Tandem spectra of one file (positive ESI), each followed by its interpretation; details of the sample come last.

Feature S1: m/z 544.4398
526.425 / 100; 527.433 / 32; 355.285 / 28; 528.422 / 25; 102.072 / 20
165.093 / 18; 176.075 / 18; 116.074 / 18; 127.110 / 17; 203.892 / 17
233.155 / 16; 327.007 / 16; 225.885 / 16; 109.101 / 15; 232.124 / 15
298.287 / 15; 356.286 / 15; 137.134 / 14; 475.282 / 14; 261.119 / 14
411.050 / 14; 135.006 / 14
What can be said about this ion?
Best ion formula, uncertain: C34H58NO4+. This scan alone may not settle the call. Some main peaks are unassigned, so the spectrum may be mixed. Elutes at 11.6 min.

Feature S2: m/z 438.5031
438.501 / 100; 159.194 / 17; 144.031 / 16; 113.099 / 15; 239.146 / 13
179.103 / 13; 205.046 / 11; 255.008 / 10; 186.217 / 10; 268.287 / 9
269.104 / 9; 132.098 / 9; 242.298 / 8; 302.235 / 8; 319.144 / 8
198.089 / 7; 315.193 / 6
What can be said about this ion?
Best ion formula, uncertain: C30H64N+. This scan alone may not settle the call. Elutes at 10.7 min.

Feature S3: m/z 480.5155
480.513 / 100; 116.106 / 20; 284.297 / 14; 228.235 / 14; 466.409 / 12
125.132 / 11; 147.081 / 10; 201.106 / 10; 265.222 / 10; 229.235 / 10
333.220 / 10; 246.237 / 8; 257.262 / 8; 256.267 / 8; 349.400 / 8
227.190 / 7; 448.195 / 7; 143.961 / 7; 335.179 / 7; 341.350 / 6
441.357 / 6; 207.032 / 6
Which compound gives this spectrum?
Best ion formula, uncertain: C32H66NO+. This scan alone may not settle the call. Elutes at 11.7 min.

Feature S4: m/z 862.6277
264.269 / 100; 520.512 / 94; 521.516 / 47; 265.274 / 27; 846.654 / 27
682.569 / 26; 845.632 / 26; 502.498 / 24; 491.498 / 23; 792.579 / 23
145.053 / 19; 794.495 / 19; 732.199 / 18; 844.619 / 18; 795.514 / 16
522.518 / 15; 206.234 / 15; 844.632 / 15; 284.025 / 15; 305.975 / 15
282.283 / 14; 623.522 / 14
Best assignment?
Probably Hex2Cer 34:1;O2, C46H87NO13, as [M+H]+. (p = 0.81). Elutes at 10.3 min.
Peak assignments: m/z 145.053 C9H7NO+•; m/z 264.269 C18H34N+; m/z 284.025 C7H10NO11+; m/z 502.498 C34H64NO+; m/z 520.512 C34H66NO2+; m/z 623.522 C38H71O6+; m/z 792.579 C42H82NO12+ (loss of C4H6O); m/z 844.619 C46H86NO12+ (loss of H2O)

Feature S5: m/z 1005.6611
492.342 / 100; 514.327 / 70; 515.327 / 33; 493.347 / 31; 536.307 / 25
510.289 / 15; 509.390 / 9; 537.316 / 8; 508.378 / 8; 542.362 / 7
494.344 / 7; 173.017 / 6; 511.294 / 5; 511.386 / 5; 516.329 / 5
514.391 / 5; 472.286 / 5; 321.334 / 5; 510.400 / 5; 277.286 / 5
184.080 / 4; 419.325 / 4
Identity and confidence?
Tentatively the lipid LPE O-20:2 (C25H50NO6P, [2M+Na]+). Another ion of the same compound would help confirm this. (p = 0.56). Elutes at 7.7 min.
Peak assignments: m/z 173.017 C3H6N2NaO5+

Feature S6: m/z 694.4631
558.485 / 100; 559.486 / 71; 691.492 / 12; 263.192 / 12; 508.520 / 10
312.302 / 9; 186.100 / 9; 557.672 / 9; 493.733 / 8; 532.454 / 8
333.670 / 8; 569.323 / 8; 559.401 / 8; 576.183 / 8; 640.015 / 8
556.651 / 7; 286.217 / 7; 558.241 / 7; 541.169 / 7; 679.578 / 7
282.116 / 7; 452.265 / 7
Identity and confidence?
Candidate ion formulas, none certain: C35H69NO10P+ 0.14. Elutes at 11.4 min.

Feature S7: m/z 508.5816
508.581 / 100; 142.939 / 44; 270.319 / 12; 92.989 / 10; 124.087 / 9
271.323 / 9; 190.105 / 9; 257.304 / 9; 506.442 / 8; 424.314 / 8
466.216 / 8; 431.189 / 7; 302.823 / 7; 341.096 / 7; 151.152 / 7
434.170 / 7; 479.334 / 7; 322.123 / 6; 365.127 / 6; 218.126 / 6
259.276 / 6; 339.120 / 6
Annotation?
Best ion formula, uncertain: C35H74N+. This scan alone may not settle the call. Elutes at 10.3 min.

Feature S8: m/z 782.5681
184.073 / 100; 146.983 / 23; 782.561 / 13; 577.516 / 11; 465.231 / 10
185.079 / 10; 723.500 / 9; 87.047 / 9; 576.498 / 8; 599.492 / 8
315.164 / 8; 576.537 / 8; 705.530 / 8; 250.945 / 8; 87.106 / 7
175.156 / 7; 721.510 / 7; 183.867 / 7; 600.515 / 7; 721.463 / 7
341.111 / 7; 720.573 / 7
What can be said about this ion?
Likely formula C44H80NO8P ([M+H]+, ion C44H81NO8P+). Likely class: Glycerophospholipids. (p = 0.90). Elutes at 10.7 min.
Peak assignments: m/z 184.073 C5H15NO4P+; m/z 576.498 C36H66NO4+; m/z 576.537 C37H70NO3+; m/z 577.516 C37H69O4+; m/z 723.500 C41H72O8P+ (loss of C3H9N); m/z 782.561 C44H81NO8P+ (precursor)

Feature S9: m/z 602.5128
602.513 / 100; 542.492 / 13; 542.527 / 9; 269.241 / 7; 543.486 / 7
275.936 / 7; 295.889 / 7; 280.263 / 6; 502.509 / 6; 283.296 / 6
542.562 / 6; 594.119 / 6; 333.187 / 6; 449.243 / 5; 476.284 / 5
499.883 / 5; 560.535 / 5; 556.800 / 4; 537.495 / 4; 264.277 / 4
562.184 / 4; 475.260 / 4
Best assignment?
Best ion formula, uncertain: C38H68NO4+. Elutes at 12.7 min.

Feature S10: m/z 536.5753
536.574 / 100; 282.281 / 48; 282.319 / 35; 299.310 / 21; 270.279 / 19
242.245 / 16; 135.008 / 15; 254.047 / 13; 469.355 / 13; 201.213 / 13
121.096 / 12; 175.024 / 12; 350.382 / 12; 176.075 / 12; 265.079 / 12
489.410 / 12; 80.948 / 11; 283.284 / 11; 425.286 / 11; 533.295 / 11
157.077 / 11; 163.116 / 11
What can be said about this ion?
Best ion formula, uncertain: C36H74NO+. Some main peaks are unassigned, so the spectrum may be mixed. Elutes at 11.0 min.

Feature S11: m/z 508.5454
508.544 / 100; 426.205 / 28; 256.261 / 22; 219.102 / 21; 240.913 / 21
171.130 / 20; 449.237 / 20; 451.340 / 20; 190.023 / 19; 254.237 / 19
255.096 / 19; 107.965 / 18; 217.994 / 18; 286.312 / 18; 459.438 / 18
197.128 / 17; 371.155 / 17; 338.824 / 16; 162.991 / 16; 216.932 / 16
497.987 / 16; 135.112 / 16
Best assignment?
Best ion formula, uncertain: C34H70NO+. This scan alone may not settle the call. Some main peaks are unassigned, so the spectrum may be mixed. Elutes at 13.1 min.

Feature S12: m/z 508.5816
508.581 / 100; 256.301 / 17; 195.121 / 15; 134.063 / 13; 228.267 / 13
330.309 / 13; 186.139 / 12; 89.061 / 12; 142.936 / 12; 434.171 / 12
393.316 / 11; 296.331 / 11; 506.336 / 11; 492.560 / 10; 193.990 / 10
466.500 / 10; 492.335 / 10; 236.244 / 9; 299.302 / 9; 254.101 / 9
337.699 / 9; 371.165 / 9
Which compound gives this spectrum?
Best ion formula, uncertain: C35H74N+. Elutes at 10.8 min.

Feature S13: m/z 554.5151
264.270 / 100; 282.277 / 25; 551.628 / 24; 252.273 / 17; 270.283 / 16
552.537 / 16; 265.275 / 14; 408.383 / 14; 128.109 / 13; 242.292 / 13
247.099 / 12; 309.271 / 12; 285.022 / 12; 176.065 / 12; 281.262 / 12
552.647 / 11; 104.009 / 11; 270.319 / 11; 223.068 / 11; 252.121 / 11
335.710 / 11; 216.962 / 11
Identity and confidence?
Likely formula C34H67NO4 ([M+H]+, ion C34H68NO4+). Some main peaks are unassigned, so the spectrum may be mixed. Elutes at 10.7 min.

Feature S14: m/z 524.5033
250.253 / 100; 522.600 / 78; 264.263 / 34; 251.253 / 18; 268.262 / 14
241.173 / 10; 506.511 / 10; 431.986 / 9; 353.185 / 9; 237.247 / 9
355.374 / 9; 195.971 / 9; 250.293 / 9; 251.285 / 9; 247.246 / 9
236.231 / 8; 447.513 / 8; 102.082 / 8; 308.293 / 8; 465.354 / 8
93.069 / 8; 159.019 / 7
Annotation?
Tentatively the lipid Cer 33:1;O2 (C33H65NO3, [M+H]+). Elutes at 12.1 min.

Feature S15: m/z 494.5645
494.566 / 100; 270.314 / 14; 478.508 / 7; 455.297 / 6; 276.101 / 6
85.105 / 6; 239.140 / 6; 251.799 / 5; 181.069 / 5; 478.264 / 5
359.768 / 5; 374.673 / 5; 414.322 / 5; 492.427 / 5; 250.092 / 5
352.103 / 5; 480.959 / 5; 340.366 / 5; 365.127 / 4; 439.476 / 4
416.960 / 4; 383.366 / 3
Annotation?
Best ion formula, uncertain: C34H72N+. Elutes at 10.1 min.

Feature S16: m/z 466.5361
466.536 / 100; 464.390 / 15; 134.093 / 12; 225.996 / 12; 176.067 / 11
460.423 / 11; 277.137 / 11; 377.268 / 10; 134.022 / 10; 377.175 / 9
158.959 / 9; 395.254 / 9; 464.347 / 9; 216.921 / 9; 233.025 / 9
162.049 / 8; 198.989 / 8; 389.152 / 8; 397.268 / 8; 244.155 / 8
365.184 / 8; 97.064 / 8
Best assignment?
Best ion formula, uncertain: C32H68N+. This scan alone may not settle the call. Elutes at 12.3 min.

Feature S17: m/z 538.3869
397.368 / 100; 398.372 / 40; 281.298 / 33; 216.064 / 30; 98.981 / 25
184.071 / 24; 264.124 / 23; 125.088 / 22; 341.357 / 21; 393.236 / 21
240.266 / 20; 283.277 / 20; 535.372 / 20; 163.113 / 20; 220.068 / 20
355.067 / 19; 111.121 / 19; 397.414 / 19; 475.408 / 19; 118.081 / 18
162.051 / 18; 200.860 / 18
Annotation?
Best ion formula, uncertain: C27H57NO7P+. Elutes at 8.9 min.

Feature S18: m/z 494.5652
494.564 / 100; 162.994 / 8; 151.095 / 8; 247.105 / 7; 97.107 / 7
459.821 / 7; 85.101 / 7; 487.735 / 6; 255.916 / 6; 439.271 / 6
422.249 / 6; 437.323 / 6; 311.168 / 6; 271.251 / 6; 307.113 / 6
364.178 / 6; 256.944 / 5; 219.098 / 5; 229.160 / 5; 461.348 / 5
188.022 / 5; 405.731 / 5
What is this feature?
Best ion formula, uncertain: C34H72N+. Elutes at 10.1 min.

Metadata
Species: Homo sapiens
Instrument: maXis
Sample: method: C18 reversed-phase, positive ESI, maXis qTOF; material: sputum
Project: Cross Sectional CF Sputum Samples
Tags: cystic fibrosis, sputum
Accession: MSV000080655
